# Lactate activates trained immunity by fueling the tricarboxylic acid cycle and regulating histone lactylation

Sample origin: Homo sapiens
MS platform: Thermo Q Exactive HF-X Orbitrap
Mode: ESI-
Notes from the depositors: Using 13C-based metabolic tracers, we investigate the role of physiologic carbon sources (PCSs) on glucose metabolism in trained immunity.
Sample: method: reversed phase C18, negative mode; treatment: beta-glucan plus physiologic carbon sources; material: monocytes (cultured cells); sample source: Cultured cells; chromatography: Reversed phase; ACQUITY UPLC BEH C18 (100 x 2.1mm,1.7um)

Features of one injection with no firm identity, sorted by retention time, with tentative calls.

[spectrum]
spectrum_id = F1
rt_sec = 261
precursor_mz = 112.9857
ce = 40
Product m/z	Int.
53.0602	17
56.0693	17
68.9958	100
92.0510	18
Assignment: [M-H]- of C2HF3O2; best candidate, uncertain: Trifluoroacetic acid, O=C(O)C(F)(F)F. Class: Carboxylic acids and derivatives. (p = 0.53).
Chance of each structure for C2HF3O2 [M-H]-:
- Trifluoroacetic acid, O=C(O)C(F)(F)F: 53%
- 2,2-difluoro-2-hydroxyacetyl fluoride, O=C(F)C(O)(F)F: 10%
- 3,3,4-trifluorodioxetane, FC1OOC1(F)F: 5%
- other: 32%
Assigned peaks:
- m/z 68.9958 CF3-

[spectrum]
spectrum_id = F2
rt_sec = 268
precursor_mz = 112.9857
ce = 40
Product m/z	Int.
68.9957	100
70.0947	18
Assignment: Likely Trifluoroacetic acid, O=C(O)C(F)(F)F (C2HF3O2, [M-H]-). This scan alone may not settle the call. (p = 0.73).
Chance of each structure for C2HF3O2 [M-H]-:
- Trifluoroacetic acid, O=C(O)C(F)(F)F: 73%
- other: 27%
Assigned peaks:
- m/z 68.9957 CF3-

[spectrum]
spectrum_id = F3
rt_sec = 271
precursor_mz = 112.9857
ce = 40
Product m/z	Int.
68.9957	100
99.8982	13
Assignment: [M-H]- of C2HF3O2; best candidate, uncertain: Trifluoroacetic acid, O=C(O)C(F)(F)F. This scan alone may not settle the call. (p = 0.54).
Chance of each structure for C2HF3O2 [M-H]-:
- Trifluoroacetic acid, O=C(O)C(F)(F)F: 54%
- 2,2-difluoro-2-hydroxyacetyl fluoride, O=C(F)C(O)(F)F: 7%
- 3,3,4-trifluorodioxetane, FC1OOC1(F)F: 3%
- other: 36%
Assigned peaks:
- m/z 68.9957 CF3-

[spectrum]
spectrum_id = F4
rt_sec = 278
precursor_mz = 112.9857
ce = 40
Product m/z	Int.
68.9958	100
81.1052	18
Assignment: Ion C2F3O2-, likely [M-H]- of C2HF3O2; structure open. This scan alone may not settle the call. (p = 0.91).
Chance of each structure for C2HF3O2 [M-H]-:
- Trifluoroacetic acid, O=C(O)C(F)(F)F: 43%
- 2,2-difluoro-2-hydroxyacetyl fluoride, O=C(F)C(O)(F)F: 5%
- 3,3,4-trifluorodioxetane, FC1OOC1(F)F: 3%
- other: 49%
Assigned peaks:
- m/z 68.9958 CF3-

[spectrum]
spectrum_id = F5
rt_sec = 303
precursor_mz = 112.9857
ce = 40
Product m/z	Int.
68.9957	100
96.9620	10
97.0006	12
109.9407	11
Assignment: [M-H]- of C2HF3O2; best candidate, uncertain: Trifluoroacetic acid, O=C(O)C(F)(F)F. Class: Carboxylic acids and derivatives. (p = 0.53).
Chance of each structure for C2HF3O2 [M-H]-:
- Trifluoroacetic acid, O=C(O)C(F)(F)F: 53%
- 2,2-difluoro-2-hydroxyacetyl fluoride, O=C(F)C(O)(F)F: 12%
- 3,3,4-trifluorodioxetane, FC1OOC1(F)F: 5%
- other: 30%
Assigned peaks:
- m/z 68.9957 CF3-

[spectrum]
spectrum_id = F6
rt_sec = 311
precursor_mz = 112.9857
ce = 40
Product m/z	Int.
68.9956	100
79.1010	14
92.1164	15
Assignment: [M-H]- of C2HF3O2; best candidate, uncertain: Trifluoroacetic acid, O=C(O)C(F)(F)F. Class: Carboxylic acids and derivatives. (p = 0.53).
Chance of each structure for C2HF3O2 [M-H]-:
- Trifluoroacetic acid, O=C(O)C(F)(F)F: 53%
- 2,2-difluoro-2-hydroxyacetyl fluoride, O=C(F)C(O)(F)F: 11%
- 3,3,4-trifluorodioxetane, FC1OOC1(F)F: 5%
- other: 31%
Assigned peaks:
- m/z 68.9956 CF3-

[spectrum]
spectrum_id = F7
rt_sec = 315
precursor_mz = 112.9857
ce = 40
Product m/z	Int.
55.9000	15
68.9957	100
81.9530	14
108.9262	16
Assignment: [M-H]- of C2HF3O2; best candidate, uncertain: Trifluoroacetic acid, O=C(O)C(F)(F)F. Class: Carboxylic acids and derivatives. (p = 0.53).
Chance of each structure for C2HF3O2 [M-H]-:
- Trifluoroacetic acid, O=C(O)C(F)(F)F: 53%
- 2,2-difluoro-2-hydroxyacetyl fluoride, O=C(F)C(O)(F)F: 11%
- 3,3,4-trifluorodioxetane, FC1OOC1(F)F: 5%
- other: 31%
Assigned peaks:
- m/z 68.9957 CF3-

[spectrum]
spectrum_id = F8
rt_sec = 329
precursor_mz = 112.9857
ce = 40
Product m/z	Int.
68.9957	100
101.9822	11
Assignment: [M-H]- of C2HF3O2; best candidate, uncertain: Trifluoroacetic acid, O=C(O)C(F)(F)F. Class: Carboxylic acids and derivatives. This scan alone may not settle the call. (p = 0.54).
Chance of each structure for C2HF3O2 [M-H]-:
- Trifluoroacetic acid, O=C(O)C(F)(F)F: 54%
- 2,2-difluoro-2-hydroxyacetyl fluoride, O=C(F)C(O)(F)F: 10%
- difluoromethyl carbonofluoridate, O=C(F)OC(F)F: 4%
- other: 32%
Assigned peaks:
- m/z 68.9957 CF3-

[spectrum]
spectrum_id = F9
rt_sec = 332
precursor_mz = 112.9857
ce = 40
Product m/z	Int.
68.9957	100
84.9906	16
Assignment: [M-H]- of C2HF3O2; a weak lead is Trifluoroacetic acid, O=C(O)C(F)(F)F or something close to it. (p = 0.52).
Chance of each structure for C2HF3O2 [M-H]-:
- Trifluoroacetic acid, O=C(O)C(F)(F)F: 48%
- other: 52%
Assigned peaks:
- m/z 84.9906 CF3O-
- m/z 68.9957 CF3-

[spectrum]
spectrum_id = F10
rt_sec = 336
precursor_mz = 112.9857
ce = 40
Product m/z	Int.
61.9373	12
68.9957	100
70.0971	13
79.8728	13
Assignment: [M-H]- of C2HF3O2; best candidate, uncertain: Trifluoroacetic acid, O=C(O)C(F)(F)F. Class: Carboxylic acids and derivatives. (p = 0.53).
Chance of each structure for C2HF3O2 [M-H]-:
- Trifluoroacetic acid, O=C(O)C(F)(F)F: 53%
- 2,2-difluoro-2-hydroxyacetyl fluoride, O=C(F)C(O)(F)F: 11%
- 3,3,4-trifluorodioxetane, FC1OOC1(F)F: 4%
- other: 32%
Assigned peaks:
- m/z 68.9957 CF3-

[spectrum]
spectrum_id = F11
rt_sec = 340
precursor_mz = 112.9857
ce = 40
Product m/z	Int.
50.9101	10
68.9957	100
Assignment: Ion C2F3O2-, likely [M-H]- of C2HF3O2; structure open. This scan alone may not settle the call. (p = 0.92).
Chance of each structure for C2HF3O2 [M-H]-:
- Trifluoroacetic acid, O=C(O)C(F)(F)F: 49%
- 2,2-difluoro-2-hydroxyacetyl fluoride, O=C(F)C(O)(F)F: 12%
- fluoro 2,2-difluoroacetate, O=C(OF)C(F)F: 3%
- other: 36%
Assigned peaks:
- m/z 68.9957 CF3-

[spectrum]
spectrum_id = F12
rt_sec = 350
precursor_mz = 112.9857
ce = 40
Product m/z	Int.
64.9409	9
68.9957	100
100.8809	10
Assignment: [M-H]- of C2HF3O2; best candidate, uncertain: Trifluoroacetic acid, O=C(O)C(F)(F)F. Class: Carboxylic acids and derivatives. (p = 0.53).
Chance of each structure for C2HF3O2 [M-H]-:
- Trifluoroacetic acid, O=C(O)C(F)(F)F: 53%
- 2,2-difluoro-2-hydroxyacetyl fluoride, O=C(F)C(O)(F)F: 10%
- 3,3,4-trifluorodioxetane, FC1OOC1(F)F: 5%
- other: 32%
Assigned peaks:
- m/z 68.9957 CF3-

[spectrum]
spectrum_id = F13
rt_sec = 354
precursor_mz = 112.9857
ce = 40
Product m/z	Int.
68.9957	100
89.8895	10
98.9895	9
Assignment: [M-H]- of C2HF3O2; best candidate, uncertain: Trifluoroacetic acid, O=C(O)C(F)(F)F. Class: Carboxylic acids and derivatives. (p = 0.55).
Chance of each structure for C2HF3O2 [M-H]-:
- Trifluoroacetic acid, O=C(O)C(F)(F)F: 55%
- 2,2-difluoro-2-hydroxyacetyl fluoride, O=C(F)C(O)(F)F: 10%
- 3,3,4-trifluorodioxetane, FC1OOC1(F)F: 5%
- other: 30%
Assigned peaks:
- m/z 68.9957 CF3-

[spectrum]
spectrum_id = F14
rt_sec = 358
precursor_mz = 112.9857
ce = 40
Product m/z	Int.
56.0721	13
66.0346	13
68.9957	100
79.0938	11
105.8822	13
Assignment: [M-H]- of C2HF3O2; best candidate, uncertain: Trifluoroacetic acid, O=C(O)C(F)(F)F. Class: Carboxylic acids and derivatives. (p = 0.53).
Chance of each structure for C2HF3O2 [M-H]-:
- Trifluoroacetic acid, O=C(O)C(F)(F)F: 53%
- 2,2-difluoro-2-hydroxyacetyl fluoride, O=C(F)C(O)(F)F: 10%
- 3,3,4-trifluorodioxetane, FC1OOC1(F)F: 5%
- other: 32%
Assigned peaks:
- m/z 68.9957 CF3-

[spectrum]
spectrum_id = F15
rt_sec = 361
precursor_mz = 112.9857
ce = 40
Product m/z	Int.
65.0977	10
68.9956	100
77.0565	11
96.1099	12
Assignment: [M-H]- of C2HF3O2; best candidate, uncertain: Trifluoroacetic acid, O=C(O)C(F)(F)F. Class: Carboxylic acids and derivatives. (p = 0.53).
Chance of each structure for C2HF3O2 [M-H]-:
- Trifluoroacetic acid, O=C(O)C(F)(F)F: 53%
- 2,2-difluoro-2-hydroxyacetyl fluoride, O=C(F)C(O)(F)F: 12%
- 3,3,4-trifluorodioxetane, FC1OOC1(F)F: 5%
- other: 30%
Assigned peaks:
- m/z 68.9956 CF3-
